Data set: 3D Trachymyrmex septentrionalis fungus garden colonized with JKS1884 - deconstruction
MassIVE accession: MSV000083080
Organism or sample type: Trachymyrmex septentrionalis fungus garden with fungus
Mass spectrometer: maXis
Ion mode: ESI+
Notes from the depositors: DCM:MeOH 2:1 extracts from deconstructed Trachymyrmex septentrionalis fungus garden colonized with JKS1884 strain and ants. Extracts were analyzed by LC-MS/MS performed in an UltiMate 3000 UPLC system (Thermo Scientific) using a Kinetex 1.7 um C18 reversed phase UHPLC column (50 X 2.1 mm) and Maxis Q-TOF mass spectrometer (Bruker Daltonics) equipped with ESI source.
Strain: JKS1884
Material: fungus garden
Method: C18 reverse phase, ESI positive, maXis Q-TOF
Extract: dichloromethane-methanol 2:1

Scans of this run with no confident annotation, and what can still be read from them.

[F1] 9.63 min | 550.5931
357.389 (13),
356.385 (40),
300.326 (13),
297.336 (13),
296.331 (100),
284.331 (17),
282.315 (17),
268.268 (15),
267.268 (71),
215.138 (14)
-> Tentative composition C37H76NO+. A better scan would help confirm this. Estimated probability 0.79.
Annotated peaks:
  267.268 C18H35O+
  282.315 C19H40N+
  284.331 C19H42N+
  296.331 C20H42N+
  300.326 C19H42NO+

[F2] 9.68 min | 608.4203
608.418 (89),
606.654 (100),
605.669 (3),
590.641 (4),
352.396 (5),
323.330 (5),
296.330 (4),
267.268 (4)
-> Tentative composition C36H60NNaO3P+. This ion alone may not settle the call.

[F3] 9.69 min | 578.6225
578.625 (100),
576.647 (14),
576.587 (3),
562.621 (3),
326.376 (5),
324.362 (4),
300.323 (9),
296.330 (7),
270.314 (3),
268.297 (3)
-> Tentative composition C39H80NO+.

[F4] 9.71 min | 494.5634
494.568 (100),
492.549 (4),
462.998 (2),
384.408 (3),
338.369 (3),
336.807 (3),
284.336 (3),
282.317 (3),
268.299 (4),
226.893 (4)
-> Tentative composition C34H72N+. A better scan would help confirm this.

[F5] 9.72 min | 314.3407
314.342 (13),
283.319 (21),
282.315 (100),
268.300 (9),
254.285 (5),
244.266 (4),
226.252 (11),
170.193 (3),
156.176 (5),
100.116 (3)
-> Mass differences fit CH4O to 282.315. Tentative formulas, best first: C20H44NO+, score 0.31.

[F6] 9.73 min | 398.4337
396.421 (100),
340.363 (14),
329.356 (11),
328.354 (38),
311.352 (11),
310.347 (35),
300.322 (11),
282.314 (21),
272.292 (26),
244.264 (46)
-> Tentative composition C26H56NO+. A better scan would help confirm this.

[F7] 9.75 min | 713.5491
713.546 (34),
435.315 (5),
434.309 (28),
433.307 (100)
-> Tentative composition C46H74NaO4+. Likely class: Steroids and steroid derivatives. Estimated probability 0.63.
Annotated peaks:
  433.307 C28H42NaO2+
  713.546 C46H74NaO4+ (precursor)
Ranked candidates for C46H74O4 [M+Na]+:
  30% CCCCCC=CCC=CCCCCCCCC(=O)OC1CCC2(C)C3CCC4(C)C(C(C)C=CC(C)C(C)C)CCC4C34C=CC2(C1)OO4
  6% Erinarol B, CCCCCC=CCC=CCCCCCCCC(=O)OC1C2=C3CCC(C(C)C=CC(C)C(C)C)C3(C)CCC2C2(C)CCC(O)CC23OC13
  3% CCCCCC=CCC=CCCCCCCCC(=O)OC1CCC2(C)C3CCC4(C)C(CCC4C(C)C=CC(C)C(C)C)C3=CC(=O)C2(O)C1 (in silico)
  61% other

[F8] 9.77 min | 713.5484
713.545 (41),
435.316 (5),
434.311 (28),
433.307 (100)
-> Tentative composition C46H74NaO4+. Likely class: Steroids and steroid derivatives. Estimated probability 0.63.
Annotated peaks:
  433.307 C28H42NaO2+
  713.545 C46H74NaO4+ (precursor)
Ranked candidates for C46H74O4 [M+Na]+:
  30% CCCCCC=CCC=CCCCCCCCC(=O)OC1CCC2(C)C3CCC4(C)C(C(C)C=CC(C)C(C)C)CCC4C34C=CC2(C1)OO4
  6% Erinarol B, CCCCCC=CCC=CCCCCCCCC(=O)OC1C2=C3CCC(C(C)C=CC(C)C(C)C)C3(C)CCC2C2(C)CCC(O)CC23OC13
  3% CCCCCC=CCC=CCCCCCCCC(=O)OC1CCC2(C)C3CCC4(C)C(CCC4C(C)C=CC(C)C(C)C)C3=CC(=O)C2(O)C1 (in silico)
  61% other

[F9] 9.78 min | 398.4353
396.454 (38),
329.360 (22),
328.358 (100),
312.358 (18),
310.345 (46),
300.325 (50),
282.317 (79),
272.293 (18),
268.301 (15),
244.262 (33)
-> Tentative composition C26H56NO+. A better scan would help confirm this. Estimated probability 0.77.
Annotated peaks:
  268.301 C18H38N+
  282.317 C19H40N+
  300.325 C19H42NO+ (loss of C7H14)
  328.358 C21H46NO+ (loss of C5H10)

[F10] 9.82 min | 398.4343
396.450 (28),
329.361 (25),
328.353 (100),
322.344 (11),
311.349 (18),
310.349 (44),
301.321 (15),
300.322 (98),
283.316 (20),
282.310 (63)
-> Tentative composition C26H56NO+. A better scan would help confirm this. Some main peaks are unassigned, so the spectrum may be mixed.

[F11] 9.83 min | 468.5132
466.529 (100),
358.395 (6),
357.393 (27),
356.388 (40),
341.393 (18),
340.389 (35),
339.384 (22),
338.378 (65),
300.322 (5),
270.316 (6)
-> Tentative composition C31H66NO+.

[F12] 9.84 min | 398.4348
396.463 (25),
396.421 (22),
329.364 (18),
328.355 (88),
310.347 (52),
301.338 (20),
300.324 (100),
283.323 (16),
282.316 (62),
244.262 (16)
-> Tentative composition C26H56NO+. A better scan would help confirm this.

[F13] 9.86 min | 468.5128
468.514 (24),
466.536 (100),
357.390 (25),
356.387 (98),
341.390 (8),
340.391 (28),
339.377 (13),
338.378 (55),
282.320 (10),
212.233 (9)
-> Tentative composition C31H66NO+.

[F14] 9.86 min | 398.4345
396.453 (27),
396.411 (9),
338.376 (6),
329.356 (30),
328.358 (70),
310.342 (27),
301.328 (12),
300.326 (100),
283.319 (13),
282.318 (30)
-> Tentative composition C26H56NO+. A better scan would help confirm this. Estimated probability 0.77.
Annotated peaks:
  300.326 C19H42NO+ (loss of C7H14)
  328.358 C21H46NO+ (loss of C5H10)

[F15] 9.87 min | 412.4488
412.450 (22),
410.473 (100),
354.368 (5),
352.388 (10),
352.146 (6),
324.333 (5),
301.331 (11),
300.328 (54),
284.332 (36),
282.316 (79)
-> Tentative composition C27H58NO+. A better scan would help confirm this. Estimated probability 0.72.
Annotated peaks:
  282.316 C19H40N+
  284.332 C19H42N+
  300.328 C19H42NO+
  412.450 C27H58NO+ (precursor)

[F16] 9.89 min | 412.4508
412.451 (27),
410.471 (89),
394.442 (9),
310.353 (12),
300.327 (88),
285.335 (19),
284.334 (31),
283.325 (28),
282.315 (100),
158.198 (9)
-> Tentative composition C27H58NO+. A better scan would help confirm this. Estimated probability 0.73.
Annotated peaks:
  282.315 C19H40N+
  300.327 C19H42NO+
  394.442 C27H56N+ (loss of H2O)
  412.451 C27H58NO+ (precursor)

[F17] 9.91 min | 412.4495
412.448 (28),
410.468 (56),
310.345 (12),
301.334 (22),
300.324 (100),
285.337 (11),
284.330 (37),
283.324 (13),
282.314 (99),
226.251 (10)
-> Tentative composition C27H58NO+. A better scan would help confirm this.

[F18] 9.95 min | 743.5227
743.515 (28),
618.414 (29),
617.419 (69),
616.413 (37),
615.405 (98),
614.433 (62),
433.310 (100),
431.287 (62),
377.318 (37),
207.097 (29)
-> No confident match or formula.

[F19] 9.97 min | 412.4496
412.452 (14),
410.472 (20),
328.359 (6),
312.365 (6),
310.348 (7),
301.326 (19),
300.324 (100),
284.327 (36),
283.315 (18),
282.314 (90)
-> The ion is C27H58NO+. A better scan would help confirm this.

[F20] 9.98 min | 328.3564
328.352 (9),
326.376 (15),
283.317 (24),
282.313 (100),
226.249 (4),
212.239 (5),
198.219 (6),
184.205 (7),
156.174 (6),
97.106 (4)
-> The ion is C21H46NO+. A better scan would help confirm this.

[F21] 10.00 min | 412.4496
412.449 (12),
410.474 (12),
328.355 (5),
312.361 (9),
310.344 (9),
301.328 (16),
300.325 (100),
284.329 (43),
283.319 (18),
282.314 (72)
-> The ion is C27H58NO+. A better scan would help confirm this.

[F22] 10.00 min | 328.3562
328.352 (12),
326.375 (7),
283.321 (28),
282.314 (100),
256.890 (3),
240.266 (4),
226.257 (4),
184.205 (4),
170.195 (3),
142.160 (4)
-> The ion is C21H46NO+. A better scan would help confirm this.

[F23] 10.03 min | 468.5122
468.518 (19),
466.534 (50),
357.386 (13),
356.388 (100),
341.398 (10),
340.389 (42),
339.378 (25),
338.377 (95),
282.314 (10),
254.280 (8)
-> Tentative composition C31H66NO+. Estimated probability 0.52.
Annotated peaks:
  338.377 C23H48N+
  356.388 C23H50NO+
  468.518 C31H66NO+ (precursor)

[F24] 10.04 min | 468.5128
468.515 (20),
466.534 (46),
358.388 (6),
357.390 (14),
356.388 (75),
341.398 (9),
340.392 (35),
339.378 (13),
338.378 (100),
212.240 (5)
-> Tentative composition C31H66NO+. Estimated probability 0.52.
Annotated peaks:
  338.378 C23H48N+
  356.388 C23H50NO+
  468.515 C31H66NO+ (precursor)

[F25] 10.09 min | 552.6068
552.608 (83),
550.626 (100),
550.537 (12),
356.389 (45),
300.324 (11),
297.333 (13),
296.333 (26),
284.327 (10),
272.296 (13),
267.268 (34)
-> Tentative composition C37H78NO+.

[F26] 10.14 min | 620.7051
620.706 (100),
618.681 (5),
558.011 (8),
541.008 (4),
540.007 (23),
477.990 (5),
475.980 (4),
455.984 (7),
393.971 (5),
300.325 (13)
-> Likely inorganic or metal-containing ion. A better scan would help confirm this. Estimated probability 0.78.

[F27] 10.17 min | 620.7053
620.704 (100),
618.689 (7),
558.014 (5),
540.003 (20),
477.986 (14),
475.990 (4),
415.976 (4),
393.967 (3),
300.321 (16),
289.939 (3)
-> Likely inorganic or metal-containing ion. A better scan would help confirm this. Estimated probability 0.78.

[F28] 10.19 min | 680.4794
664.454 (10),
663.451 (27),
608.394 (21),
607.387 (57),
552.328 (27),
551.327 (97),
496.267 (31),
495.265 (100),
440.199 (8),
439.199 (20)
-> [M+NH4]+ of C42H63O4P, probably Tris(2,4-di-tert-butylphenyl)phosphate, CC(C)(C)c1ccc(OP(=O)(Oc2ccc(C(C)(C)C)cc2C(C)(C)C)Oc2ccc(C(C)(C)C)cc2C(C)(C)C)c(C(C)(C)C)c1. Likely class: Organic phosphoric acids and derivatives. Estimated probability 0.80.
Annotated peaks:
  440.199 C25H31NO4P+
  495.265 C30H40O4P+
  551.327 C34H48O4P+
Ranked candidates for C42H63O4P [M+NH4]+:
  80% Tris(2,4-di-tert-butylphenyl)phosphate, CC(C)(C)c1ccc(OP(=O)(Oc2ccc(C(C)(C)C)cc2C(C)(C)C)Oc2ccc(C(C)(C)C)cc2C(C)(C)C)c(C(C)(C)C)c1
  20% other

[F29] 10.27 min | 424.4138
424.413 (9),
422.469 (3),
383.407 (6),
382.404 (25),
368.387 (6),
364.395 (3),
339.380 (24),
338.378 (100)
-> Tentative composition C27H54NO2+. Estimated probability 0.76.
Annotated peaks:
  338.378 C23H48N+ (loss of C4H6O2)
  382.404 C25H52NO+ (loss of C2H2O)
  424.413 C27H54NO2+ (precursor)

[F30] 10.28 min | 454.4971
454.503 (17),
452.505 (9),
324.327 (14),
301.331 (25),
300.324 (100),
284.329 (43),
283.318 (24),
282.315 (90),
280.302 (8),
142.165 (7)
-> Tentative composition C30H64NO+. A better scan would help confirm this.

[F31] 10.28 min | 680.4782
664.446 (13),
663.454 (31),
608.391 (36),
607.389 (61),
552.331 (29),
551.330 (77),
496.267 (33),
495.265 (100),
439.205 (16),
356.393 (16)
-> Tentative composition C42H67NO4P+. Likely class: Organic phosphoric acids and derivatives. Estimated probability 0.86.
Annotated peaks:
  439.205 C26H32O4P+
  495.265 C30H40O4P+
  551.330 C34H48O4P+
  607.389 C38H56O4P+ (loss of C4H11N)
  608.391 C37H55NO4P+ (loss of C5H12)
  663.454 C42H64O4P+ (loss of NH3)

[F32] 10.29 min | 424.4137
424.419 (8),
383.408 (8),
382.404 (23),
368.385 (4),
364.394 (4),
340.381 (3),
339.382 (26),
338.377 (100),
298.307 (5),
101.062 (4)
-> Tentative composition C27H54NO2+. A better scan would help confirm this.

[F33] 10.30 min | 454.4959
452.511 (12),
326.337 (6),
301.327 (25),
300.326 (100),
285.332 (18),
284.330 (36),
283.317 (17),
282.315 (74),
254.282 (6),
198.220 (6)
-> Tentative composition C30H64NO+. A better scan would help confirm this. Estimated probability 0.74.
Annotated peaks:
  282.315 C19H40N+
  284.330 C19H42N+
  300.326 C19H42NO+

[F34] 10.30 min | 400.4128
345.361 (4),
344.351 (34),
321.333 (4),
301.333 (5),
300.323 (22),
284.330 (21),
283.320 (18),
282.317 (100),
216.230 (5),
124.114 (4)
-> Mass differences fit C4H8 to 344.351. Tentative formulas, best first: C25H54NO2+, score 0.16.
